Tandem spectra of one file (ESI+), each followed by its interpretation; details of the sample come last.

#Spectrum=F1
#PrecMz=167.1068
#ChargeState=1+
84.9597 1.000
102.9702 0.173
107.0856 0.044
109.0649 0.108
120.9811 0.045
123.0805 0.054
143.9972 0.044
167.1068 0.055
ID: C10H15O2+; most likely C10H14O2 as [M+H]+. No structure assigned. Some main peaks are unassigned, so the spectrum may be mixed. Retention time: 87 s.

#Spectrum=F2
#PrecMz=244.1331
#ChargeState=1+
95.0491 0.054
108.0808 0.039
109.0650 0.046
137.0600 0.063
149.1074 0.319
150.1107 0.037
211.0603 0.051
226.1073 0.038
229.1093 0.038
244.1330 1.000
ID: C15H18NO2+; most likely C15H17NO2 as [M+H]+. No structure assigned. Retention time: 87 s.

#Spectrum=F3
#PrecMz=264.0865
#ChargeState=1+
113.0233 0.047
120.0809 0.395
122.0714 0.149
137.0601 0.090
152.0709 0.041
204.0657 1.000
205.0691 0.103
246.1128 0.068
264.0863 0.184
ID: Tentative composition C13H14NO5+. Retention time: 88 s.
Annotated peaks: 113.0233 C5H5O3+; 120.0809 C8H10N+; 137.0601 C8H9O2+; 152.0709 C8H10NO2+; 204.0657 C11H10NO3+ loss of C2H4O2; 264.0863 C13H14NO5+ precursor
Possible structures for C13H13NO5 [M+H]+ (probability): O=C(O)C=CC(=O)NC(Cc1ccccc1)C(=O)O 0.11; something else 0.89

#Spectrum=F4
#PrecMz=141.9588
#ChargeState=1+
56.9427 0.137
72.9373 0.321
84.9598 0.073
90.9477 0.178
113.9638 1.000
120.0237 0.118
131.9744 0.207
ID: Reads as inorganic or metal-containing ion. Retention time: 90 s.

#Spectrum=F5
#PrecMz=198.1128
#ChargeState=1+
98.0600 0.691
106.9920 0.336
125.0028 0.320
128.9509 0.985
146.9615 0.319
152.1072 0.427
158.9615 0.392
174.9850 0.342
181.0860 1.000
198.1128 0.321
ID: Ion formula C10H16NO3+; adduct and structure open. This scan alone may not settle the call. Retention time: 90 s.
Annotated peaks: 98.0600 C5H8NO+; 152.1072 C9H14NO+ loss of CH2O2; 181.0860 C10H13O3+ loss of NH3; 198.1128 C10H16NO3+ precursor

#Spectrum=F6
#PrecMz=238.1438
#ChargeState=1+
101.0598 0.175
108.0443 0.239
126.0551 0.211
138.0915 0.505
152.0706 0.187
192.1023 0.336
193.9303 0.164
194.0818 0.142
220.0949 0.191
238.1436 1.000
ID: Tentative composition C13H20NO3+. Retention time: 90 s.
Annotated peaks: 101.0598 C5H9O2+; 108.0443 C6H6NO+; 126.0551 C6H8NO2+; 138.0915 C8H12NO+; 152.0706 C8H10NO2+ loss of C5H10O; 192.1023 C11H14NO2+ loss of C2H6O; 194.0818 C10H12NO3+ loss of C3H8; 238.1436 C13H20NO3+ precursor
Possible structures for C13H19NO3 [M+H]+ (probability): N-(4-ethoxyphenyl)-5-hydroxypentanamide, CCOc1ccc(NC(=O)CCCCO)cc1 0.13; CC=C(C)C(=O)OCC1=CCN2CCC(O)C12 0.08; 7-Angelylretronecine, CC=C(C)C(=O)OC1CCN2CC=C(CO)C12 0.04; something else 0.75

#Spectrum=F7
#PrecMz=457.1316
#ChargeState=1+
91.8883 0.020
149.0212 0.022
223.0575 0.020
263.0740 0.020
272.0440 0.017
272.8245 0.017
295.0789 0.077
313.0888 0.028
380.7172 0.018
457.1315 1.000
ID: Tentative composition C18H26NaO12+. Retention time: 91 s.
Annotated peaks: 149.0212 C6H6NaO3+; 223.0575 C9H12NaO5+; 263.0740 C8H16NaO8+; 295.0789 C12H16NaO7+; 313.0888 C12H18NaO8+; 457.1315 C18H26NaO12+ precursor

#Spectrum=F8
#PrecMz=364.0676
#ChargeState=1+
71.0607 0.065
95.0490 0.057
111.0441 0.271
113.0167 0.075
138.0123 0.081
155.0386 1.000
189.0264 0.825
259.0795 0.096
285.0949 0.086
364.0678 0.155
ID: Tentatively CC1N=C(CCSCc2csc(N=C(N)N)n2)NS(=O)(=O)N1 (C10H17N7O2S3, [M+H]+). Class: Azoles. Retention time: 91 s.
Annotated peaks: 71.0607 C3H7N2+; 113.0167 C4H5N2S+; 138.0123 C5H4N3S+; 155.0386 C5H7N4S+; 189.0264 C5H9N4S2+; 259.0795 C8H15N6S2+; 285.0949 C10H17N6S2+ loss of HNO2S; 364.0678 C10H18N7O2S3+ precursor
Possible structures for C10H17N7O2S3 [M+H]+ (probability): CC1N=C(CCSCc2csc(N=C(N)N)n2)NS(=O)(=O)N1 0.62; something else 0.38

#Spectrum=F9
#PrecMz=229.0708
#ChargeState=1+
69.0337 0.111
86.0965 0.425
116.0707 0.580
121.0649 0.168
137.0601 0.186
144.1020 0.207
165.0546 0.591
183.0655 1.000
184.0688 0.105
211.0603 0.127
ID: Losses from the precursor: H2O to 211.0603, CH2O2 to 183.0655, CH2O2 + H2O to 165.0546. Fragments with one fitting formula: 137.0601 C8H9O2+, 121.0649 C8H9O+, 69.0337 C4H5O+. No confident formula. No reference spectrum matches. Retention time: 92 s.

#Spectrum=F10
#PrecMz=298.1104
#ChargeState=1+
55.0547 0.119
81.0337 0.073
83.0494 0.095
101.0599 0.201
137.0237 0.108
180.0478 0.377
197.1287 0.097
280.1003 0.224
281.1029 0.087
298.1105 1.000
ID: Tentative composition C14H20NO4S+. Retention time: 93 s.
Annotated peaks: 55.0547 C4H7+; 81.0337 C5H5O+; 83.0494 C5H7O+; 101.0599 C5H9O2+; 137.0237 C7H5O3+; 180.0478 C9H10NOS+; 280.1003 C14H18NO3S+ loss of H2O; 298.1105 C14H20NO4S+ precursor

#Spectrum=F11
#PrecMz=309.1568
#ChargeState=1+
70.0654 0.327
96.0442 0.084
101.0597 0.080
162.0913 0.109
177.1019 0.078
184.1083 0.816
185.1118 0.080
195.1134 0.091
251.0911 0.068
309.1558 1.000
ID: Fragments with one fitting formula: 101.0597 C5H9O2+, 96.0442 C5H6NO+, 70.0654 C4H8N+. No confident formula. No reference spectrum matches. Retention time: 93 s.

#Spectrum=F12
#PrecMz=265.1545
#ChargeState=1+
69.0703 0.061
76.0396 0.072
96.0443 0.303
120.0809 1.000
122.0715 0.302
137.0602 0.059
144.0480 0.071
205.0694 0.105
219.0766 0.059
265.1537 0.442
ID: C14H21N2O3+; most likely C14H20N2O3 as [M+H]+. No structure assigned. Class: Carboxylic acids and derivatives. Retention time: 94 s.
Annotated peaks: 69.0703 C5H9+; 76.0396 C2H6NO2+; 96.0443 C5H6NO+; 120.0809 C8H10N+; 137.0602 C8H9O2+; 265.1537 C14H21N2O3+ precursor

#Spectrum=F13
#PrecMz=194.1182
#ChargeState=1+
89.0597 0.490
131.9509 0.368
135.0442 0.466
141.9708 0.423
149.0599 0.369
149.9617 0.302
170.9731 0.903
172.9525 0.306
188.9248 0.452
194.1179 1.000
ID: Tentative composition C11H16NO2+. This scan alone may not settle the call. Retention time: 94 s.

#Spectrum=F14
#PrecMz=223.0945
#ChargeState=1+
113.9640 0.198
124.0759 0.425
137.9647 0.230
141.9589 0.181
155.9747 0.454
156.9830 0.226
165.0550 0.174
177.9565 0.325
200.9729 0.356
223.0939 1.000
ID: Reads as inorganic or metal-containing ion. This scan alone may not settle the call. Retention time: 95 s.

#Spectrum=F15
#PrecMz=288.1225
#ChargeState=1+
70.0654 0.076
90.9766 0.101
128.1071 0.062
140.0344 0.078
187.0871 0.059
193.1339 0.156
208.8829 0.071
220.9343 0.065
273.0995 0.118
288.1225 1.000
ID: Tentative composition C16H18NO4+. This scan alone may not settle the call. Retention time: 96 s.

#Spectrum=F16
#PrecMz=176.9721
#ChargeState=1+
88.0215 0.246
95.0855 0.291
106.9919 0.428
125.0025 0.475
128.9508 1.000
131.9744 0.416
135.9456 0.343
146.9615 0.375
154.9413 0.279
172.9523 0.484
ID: Reads as inorganic or metal-containing ion. Retention time: 96 s.

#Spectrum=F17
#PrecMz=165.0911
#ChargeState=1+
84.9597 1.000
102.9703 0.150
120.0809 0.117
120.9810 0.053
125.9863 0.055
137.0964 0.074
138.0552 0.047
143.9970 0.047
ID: Fragments with one fitting formula: 137.0964 C9H13O+, 120.0809 C8H10N+. No confident formula. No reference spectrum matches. Retention time: 97 s.

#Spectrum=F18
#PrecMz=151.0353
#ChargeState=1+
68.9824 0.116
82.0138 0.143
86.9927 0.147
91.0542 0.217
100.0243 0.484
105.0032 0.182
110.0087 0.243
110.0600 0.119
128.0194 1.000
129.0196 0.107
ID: Probably not a sample metabolite as such: magnesium adduct ion, MgC5H7N2O2+. Retention time: 97 s.

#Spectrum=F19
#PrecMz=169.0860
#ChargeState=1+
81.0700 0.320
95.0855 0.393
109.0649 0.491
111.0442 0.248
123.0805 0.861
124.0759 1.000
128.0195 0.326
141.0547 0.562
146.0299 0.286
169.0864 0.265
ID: C9H13O3+; most likely C9H12O3 as [M+H]+. No structure assigned. Retention time: 101 s.
Annotated peaks: 81.0700 C6H9+ loss of C3H4O3; 95.0855 C7H11+ loss of C2H2O3; 109.0649 C7H9O+ loss of C2H4O2; 111.0442 C6H7O2+ loss of C3H6O; 123.0805 C8H11O+ loss of CH2O2; 141.0547 C7H9O3+ loss of C2H4; 169.0864 C9H13O3+ precursor

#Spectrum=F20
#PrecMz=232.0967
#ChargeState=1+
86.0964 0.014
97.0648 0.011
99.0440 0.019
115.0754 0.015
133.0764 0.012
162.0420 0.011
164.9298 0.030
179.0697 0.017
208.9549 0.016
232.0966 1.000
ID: Ion formula C13H14NO3+; adduct and structure open. This scan alone may not settle the call. Retention time: 102 s.

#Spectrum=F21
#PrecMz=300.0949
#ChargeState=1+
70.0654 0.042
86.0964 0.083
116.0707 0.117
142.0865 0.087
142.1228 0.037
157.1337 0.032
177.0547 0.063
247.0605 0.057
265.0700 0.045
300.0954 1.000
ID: C13H15N3NaO4+; most likely C13H15N3O4 as [M+Na]+. No structure assigned. This ion alone may not settle the call. Retention time: 104 s.
Annotated peaks: 70.0654 C4H8N+; 86.0964 C5H12N+; 116.0707 C5H10NO2+; 142.0865 C7H12NO2+; 177.0547 C10H9O3+; 300.0954 C13H15N3NaO4+ precursor

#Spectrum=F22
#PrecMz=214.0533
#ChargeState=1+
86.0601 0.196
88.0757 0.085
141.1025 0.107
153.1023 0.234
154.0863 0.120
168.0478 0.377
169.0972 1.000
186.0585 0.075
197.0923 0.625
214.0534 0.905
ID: Tentative composition C9H12NO3S+. This scan alone may not settle the call. Some main peaks are unassigned, so the spectrum may be mixed. Retention time: 104 s.

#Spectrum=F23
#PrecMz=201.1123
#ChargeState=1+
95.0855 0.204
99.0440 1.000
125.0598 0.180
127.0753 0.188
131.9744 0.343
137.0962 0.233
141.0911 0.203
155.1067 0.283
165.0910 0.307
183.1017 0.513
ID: C10H17O4+; most likely C10H16O4 as [M+H]+. No structure assigned. Retention time: 106 s.
Annotated peaks: 95.0855 C7H11+; 99.0440 C5H7O2+; 125.0598 C7H9O2+ loss of C3H8O2; 127.0753 C7H11O2+ loss of C3H6O2; 137.0962 C9H13O+ loss of CH2O2 + H2O; 141.0911 C8H13O2+ loss of C2H4O2; 155.1067 C9H15O2+ loss of CH2O2; 165.0910 C10H13O2+ loss of 2 H2O; 183.1017 C10H15O3+ loss of H2O
Possible structures for C10H16O4 [M+H]+ (probability): 6,9-dioxo-decanoic acid, CC(=O)CCC(=O)CCCCC(=O)O 0.31; something else 0.69

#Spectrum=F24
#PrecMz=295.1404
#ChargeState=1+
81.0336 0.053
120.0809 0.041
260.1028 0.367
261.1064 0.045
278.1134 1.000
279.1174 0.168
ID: C13H19N4O4+; most likely C13H15N3O4 as [M+NH4]+. No structure assigned. Retention time: 106 s.
Annotated peaks: 81.0336 C5H5O+; 120.0809 C8H10N+; 260.1028 C13H14N3O3+ loss of H2O + NH3; 278.1134 C13H16N3O4+ loss of NH3

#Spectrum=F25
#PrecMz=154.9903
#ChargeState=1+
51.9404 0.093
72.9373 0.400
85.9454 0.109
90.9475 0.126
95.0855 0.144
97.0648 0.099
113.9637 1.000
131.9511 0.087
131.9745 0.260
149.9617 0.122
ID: Reads as inorganic or metal-containing ion. Retention time: 107 s.

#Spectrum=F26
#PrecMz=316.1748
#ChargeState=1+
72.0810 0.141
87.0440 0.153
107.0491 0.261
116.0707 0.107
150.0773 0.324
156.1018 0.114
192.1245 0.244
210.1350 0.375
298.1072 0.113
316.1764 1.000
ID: Fragments with one fitting formula: 156.1018 C8H14NO2+, 150.0773 C6H8N5+, 116.0707 C5H10NO2+, 107.0491 C7H7O+, 87.0440 C4H7O2+, 72.0810 C4H10N+. No confident formula. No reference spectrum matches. Retention time: 108 s.

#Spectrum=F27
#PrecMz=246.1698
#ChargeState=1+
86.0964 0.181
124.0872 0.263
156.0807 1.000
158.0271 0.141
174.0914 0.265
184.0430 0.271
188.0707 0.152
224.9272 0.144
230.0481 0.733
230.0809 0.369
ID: Ion formula C12H24NO4+; adduct and structure open. This scan alone may not settle the call. Some main peaks are unassigned, so the spectrum may be mixed. Retention time: 109 s.

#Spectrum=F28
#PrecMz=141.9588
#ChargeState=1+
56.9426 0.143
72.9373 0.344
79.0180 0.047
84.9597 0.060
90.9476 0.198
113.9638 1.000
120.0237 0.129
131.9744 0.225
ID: Reads as inorganic or metal-containing ion. Retention time: 111 s.

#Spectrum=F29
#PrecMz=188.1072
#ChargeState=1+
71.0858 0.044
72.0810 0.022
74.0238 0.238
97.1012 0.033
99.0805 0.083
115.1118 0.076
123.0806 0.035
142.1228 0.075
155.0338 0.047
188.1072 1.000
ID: No confident formula. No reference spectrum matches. Retention time: 111 s.

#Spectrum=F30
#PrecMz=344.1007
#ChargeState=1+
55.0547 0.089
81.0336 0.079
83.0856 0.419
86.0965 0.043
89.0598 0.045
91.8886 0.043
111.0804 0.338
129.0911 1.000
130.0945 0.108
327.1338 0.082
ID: Fragments with one fitting formula: 129.0911 C7H13O2+, 111.0804 C7H11O+, 83.0856 C6H11+, 81.0336 C5H5O+, 55.0547 C4H7+. Ranked ion formulas (unconfirmed): C14H19ClN3O5+ (74% of fragment height). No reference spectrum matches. Retention time: 112 s.

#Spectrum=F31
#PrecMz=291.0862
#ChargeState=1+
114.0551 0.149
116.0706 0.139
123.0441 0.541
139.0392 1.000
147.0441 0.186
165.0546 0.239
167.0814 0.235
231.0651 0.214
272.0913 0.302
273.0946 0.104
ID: [M+H]+ of C15H14O6; probably epicatechin, Oc1cc(O)c2c(c1)OC(c1ccc(O)c(O)c1)C(O)C2 or a near isomer. Retention time: 112 s.
Annotated peaks: 123.0441 C7H7O2+; 139.0392 C7H7O3+; 147.0441 C9H7O2+; 165.0546 C9H9O3+; 231.0651 C13H11O4+ loss of C2H4O2
Possible structures for C15H14O6 [M+H]+ (probability): epicatechin, Oc1cc(O)c2c(c1)OC(c1ccc(O)c(O)c1)C(O)C2 0.41; 2-(2,3-dihydroxyphenyl)-3,4-dihydro-2H-chromene-3,5,7-triol, Oc1cc(O)c2c(c1)OC(c1cccc(O)c1O)C(O)C2 0.05; Oc1cc(O)c(CC2OC2c2ccc(O)c(O)c2)c(O)c1 0.04; 3`,4,4`,5,7-Pentahydroxyflavan, Oc1cc(O)c2c(c1)OC(c1ccc(O)c(O)c1)CC2O 0.03; something else 0.47

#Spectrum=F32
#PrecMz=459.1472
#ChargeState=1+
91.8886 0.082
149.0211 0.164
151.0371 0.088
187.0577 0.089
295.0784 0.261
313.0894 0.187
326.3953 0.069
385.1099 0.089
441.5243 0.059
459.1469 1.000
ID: Tentative composition C18H28NaO12+. Retention time: 113 s.
Annotated peaks: 149.0211 C6H6NaO3+; 151.0371 C6H8NaO3+; 187.0577 C6H12NaO5+; 295.0784 C12H16NaO7+; 313.0894 C12H18NaO8+; 385.1099 C15H22NaO10+ loss of C3H6O2; 459.1469 C18H28NaO12+ precursor

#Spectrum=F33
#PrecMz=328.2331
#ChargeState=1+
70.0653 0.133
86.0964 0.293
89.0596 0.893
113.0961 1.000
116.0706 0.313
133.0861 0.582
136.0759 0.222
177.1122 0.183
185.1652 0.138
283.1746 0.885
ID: Tentative composition C14H34NO7+. This scan alone may not settle the call. Retention time: 113 s.
Annotated peaks: 89.0596 C4H9O2+; 113.0961 C7H13O+; 133.0861 C6H13O3+; 177.1122 C8H17O4+; 283.1746 C12H27O7+ loss of C2H7N

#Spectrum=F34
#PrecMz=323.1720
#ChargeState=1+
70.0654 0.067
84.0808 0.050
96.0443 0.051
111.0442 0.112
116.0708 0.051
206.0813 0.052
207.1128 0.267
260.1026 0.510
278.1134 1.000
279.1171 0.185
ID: Losses from the precursor: C2H7N to 278.1134. Fragments with one fitting formula: 116.0708 C5H10NO2+, 111.0442 C6H7O2+, 96.0443 C5H6NO+, 70.0654 C4H8N+. No confident formula. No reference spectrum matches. Retention time: 113 s.

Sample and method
Sample origin: Homo sapiens
Mass spectrometer: Q Exactive
Preparation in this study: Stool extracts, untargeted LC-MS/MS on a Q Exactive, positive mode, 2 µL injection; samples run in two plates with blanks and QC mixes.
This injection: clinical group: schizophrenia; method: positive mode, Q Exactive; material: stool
Title: Schizophrenia and aging study
Keywords: Metabolomics, Stool, LC/MS
Accession: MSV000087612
